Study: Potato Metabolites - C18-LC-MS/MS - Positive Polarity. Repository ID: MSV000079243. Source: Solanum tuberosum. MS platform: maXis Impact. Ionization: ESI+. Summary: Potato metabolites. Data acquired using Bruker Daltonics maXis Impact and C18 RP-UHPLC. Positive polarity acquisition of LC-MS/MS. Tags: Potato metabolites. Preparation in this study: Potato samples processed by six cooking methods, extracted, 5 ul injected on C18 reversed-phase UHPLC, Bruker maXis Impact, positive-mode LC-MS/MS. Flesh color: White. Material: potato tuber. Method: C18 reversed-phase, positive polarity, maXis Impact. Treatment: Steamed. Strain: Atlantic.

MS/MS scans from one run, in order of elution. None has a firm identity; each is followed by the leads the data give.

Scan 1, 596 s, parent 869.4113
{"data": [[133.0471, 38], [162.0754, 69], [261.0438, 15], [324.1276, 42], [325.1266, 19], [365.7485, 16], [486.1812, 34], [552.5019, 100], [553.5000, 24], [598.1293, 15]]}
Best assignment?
No annotation.

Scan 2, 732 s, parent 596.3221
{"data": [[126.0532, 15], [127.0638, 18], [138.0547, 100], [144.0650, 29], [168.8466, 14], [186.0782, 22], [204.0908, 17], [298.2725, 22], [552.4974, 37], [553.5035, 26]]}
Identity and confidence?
By mass alone: 144.0650 C6H10NO3+.

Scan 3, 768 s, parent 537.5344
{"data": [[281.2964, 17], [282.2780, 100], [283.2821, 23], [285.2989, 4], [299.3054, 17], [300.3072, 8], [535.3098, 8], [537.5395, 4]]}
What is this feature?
C34H69N2O2+; most likely C34H68N2O2 as [M+H]+. No structure assigned. This scan alone may not settle the call.
Structure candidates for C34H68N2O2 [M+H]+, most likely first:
  0.16 N-[2-(hexadecanoylamino)ethyl]hexadecanamide, CCCCCCCCCCCCCCCC(=O)NCCNC(=O)CCCCCCCCCCCCCCC
  0.84 none of these
Peaks:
  537.5395 C34H69N2O2+ precursor
  299.3054 C18H39N2O+
  282.2780 C18H36NO+
  281.2964 C18H37N2+

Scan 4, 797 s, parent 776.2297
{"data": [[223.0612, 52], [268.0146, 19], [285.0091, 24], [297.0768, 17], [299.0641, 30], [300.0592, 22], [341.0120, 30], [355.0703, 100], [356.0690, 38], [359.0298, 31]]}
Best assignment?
Likely siloxane background ion.
